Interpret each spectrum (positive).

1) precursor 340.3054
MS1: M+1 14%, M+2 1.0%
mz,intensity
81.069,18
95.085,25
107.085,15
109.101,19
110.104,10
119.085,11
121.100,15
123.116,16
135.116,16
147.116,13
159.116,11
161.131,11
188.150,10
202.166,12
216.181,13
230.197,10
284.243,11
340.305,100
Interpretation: Best ion formula, uncertain: C25H39+. What was isolated is the M+1 isotope of that ion. tR 431 s. Collision energy 27.

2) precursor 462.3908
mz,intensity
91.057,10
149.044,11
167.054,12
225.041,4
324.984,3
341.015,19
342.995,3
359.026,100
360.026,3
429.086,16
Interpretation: Reads as siloxane background ion. The spectrum may be mixed. tR 431 s. Collision energy 27.

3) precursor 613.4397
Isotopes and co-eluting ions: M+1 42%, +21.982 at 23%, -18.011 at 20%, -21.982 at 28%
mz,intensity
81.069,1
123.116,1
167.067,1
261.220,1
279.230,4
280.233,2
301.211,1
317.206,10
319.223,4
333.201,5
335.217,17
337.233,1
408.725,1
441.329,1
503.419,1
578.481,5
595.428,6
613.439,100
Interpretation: Best ion formula, uncertain: C36H62NaO6+. tR 431 s. Collision energy 27.
Assigned peaks: m/z 613.439 C36H62NaO6+ precursor | m/z 595.428 C36H60NaO5+ loss of H2O | m/z 503.419 C34H56NaO+ loss of C2H6O5 | m/z 441.329 C27H46NaO3+ loss of C9H16O3 | m/z 333.201 C18H30NaO4+ | m/z 317.206 C18H30NaO3+ | m/z 301.211 C18H30NaO2+ | m/z 261.220 C18H29O+ | m/z 167.067 C7H12NaO3+ | m/z 123.116 C9H15+ | m/z 81.069 C6H9+

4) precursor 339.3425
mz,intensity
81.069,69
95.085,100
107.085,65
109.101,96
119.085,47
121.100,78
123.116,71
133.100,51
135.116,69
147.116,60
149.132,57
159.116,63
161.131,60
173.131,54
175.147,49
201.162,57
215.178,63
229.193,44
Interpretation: Best ion formula, uncertain: C22H44NO+. What was isolated is the M+1 isotope of that ion. The spectrum may be mixed. tR 431 s. Collision energy 27.

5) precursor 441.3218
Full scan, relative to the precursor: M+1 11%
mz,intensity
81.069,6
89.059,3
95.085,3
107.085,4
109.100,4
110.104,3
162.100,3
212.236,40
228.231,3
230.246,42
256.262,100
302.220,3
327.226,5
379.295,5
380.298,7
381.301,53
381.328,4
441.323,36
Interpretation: Best ion formula, uncertain: C25H45O6+. This spectrum alone may not be enough to confirm it. tR 432 s. Collision energy 27.

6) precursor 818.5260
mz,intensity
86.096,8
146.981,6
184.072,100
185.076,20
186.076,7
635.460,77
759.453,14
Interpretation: Best ion formula, uncertain: C44H78NNaO9P+. A better scan would help confirm this. The spectrum may be mixed. tR 432 s. Collision energy 27.
Assigned peaks: m/z 759.453 C41H69NaO9P+ loss of C3H9N | m/z 146.981 C2H5NaO4P+ | m/z 86.096 C5H12N+

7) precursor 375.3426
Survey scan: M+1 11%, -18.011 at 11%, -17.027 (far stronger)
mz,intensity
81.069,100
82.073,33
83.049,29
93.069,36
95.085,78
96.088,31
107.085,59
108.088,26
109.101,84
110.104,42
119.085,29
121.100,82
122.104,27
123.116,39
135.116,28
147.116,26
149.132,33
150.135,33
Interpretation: Composition C25H44NO+; not identified further. What was isolated is the M+1 isotope of that ion. tR 433 s. Collision energy 27.

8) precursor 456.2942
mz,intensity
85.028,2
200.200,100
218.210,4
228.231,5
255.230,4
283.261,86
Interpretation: Ranked ion formulas (unconfirmed): C24H42NO7+, score 0.56; C28H42NO2S+, score 0.11. If C24H42NO7+: assigned ions: 283.261 C18H35O2+, 228.231 C14H30NO+, 218.210 C12H28NO2+, 200.200 C12H26NO+. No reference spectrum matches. The spectrum may be mixed. tR 434 s. Collision energy 27.

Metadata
Sample origin: Helicoverpa armigera
Acquired on: Thermo Fusion Tribrid Orbitrap
Treatment: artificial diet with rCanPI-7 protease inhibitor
Method: positive mode
Medium: artificial diet
Material: whole larvae
Time: early response (0.5-6 h)
Sample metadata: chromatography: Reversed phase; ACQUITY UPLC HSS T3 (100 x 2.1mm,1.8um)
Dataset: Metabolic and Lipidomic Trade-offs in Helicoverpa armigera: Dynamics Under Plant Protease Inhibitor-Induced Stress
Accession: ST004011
